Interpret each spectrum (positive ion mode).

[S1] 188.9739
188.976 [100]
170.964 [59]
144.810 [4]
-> Likely inorganic or metal-containing ion. A better scan would help confirm this. Elutes at 4.1 min.

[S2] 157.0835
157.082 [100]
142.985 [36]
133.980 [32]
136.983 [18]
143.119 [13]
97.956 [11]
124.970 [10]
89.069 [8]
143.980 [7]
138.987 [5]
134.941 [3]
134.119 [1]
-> Ion formula probably C6H14NaO3+. A better scan would help confirm this. Elutes at 4.2 min.

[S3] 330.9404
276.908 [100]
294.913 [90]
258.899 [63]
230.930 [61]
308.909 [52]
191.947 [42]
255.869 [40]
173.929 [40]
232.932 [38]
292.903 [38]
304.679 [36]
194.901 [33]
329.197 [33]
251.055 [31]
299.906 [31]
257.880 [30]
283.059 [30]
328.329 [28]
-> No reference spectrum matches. No formula scored well. Neutral losses: 3 H2O to 276.908. Elutes at 4.2 min.

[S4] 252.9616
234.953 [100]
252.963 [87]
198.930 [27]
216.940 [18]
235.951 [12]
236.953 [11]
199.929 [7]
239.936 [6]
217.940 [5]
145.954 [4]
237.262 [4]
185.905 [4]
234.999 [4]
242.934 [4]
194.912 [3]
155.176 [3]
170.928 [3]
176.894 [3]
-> Likely inorganic or metal-containing ion. Elutes at 4.2 min.

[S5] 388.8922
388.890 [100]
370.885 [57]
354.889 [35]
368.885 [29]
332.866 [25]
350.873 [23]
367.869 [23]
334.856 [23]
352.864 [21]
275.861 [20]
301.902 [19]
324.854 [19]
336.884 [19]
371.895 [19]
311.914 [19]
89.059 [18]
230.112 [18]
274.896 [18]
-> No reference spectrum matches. No formula scored well. Neutral losses: H2O to 370.885, HF to 368.885. Elutes at 4.2 min.

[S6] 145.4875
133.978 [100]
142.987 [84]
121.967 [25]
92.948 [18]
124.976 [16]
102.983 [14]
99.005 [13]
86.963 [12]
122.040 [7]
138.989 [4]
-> Likely inorganic or metal-containing ion. Elutes at 4.3 min.

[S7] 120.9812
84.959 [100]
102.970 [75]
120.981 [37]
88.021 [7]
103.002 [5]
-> Likely calcium adduct ion: CaCH5O4+. A better scan would help confirm this. Elutes at 4.3 min.

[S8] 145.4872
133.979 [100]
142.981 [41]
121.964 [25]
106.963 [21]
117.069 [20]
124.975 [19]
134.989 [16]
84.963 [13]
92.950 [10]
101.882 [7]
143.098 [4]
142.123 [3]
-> Likely inorganic or metal-containing ion. Elutes at 4.3 min.

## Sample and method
Mass spectrometer: maXis
Study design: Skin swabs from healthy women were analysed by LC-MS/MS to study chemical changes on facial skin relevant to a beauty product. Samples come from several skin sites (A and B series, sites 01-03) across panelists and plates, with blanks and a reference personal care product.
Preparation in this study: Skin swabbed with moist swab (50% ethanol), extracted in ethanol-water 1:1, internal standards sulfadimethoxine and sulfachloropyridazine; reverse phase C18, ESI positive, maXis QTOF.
Run type: pooled QC
Method: C18 reverse phase, ESI positive, maXis
Title: Shiseido skin samples
MassIVE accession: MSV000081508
